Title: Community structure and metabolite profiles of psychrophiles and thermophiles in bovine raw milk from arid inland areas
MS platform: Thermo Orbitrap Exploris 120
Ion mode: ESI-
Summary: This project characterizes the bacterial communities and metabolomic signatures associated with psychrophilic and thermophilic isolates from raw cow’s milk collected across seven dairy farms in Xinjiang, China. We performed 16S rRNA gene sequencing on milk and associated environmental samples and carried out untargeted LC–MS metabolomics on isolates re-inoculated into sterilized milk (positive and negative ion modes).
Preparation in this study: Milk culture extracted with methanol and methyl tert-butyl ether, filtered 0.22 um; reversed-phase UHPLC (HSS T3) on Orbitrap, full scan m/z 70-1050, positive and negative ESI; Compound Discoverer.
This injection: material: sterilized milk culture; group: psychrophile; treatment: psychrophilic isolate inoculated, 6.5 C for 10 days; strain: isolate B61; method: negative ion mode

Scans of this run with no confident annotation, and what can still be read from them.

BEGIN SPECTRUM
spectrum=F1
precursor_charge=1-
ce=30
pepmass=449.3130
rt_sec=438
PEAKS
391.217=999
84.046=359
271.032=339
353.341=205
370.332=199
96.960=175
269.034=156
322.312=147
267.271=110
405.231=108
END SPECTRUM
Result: Unassigned.

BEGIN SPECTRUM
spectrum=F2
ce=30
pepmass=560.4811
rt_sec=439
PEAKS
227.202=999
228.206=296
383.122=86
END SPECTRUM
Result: Formula candidates: C34H62N3O3- 0.46. The spectrum may be mixed.

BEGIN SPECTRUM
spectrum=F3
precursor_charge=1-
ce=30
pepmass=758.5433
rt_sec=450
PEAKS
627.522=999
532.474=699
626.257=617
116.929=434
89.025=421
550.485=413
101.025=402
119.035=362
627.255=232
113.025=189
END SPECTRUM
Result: Tentatively the lipid HexCer 34:2;O3 (C40H75NO9, [M+HCOO]-).
Peaks:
- 627.522: C37H71O7-
- 550.485: C34H64NO4-
- 532.474: C34H62NO3-
- 119.035: C4H7O4-
- 113.025: C5H5O3-
- 101.025: C4H5O3-
- 89.025: C3H5O3-

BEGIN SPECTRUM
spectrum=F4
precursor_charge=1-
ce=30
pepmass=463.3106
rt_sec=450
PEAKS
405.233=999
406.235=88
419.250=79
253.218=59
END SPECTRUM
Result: Formula candidates: C24H47O6S- 0.30; C26H44N2O3P- 0.14.

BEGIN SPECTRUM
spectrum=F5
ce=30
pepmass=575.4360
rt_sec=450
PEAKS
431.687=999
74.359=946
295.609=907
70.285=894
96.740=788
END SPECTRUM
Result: Ion formula probably C35H59O6-. Another ion of the same compound would help confirm this. Much of the strong signal is not assigned to this ion.
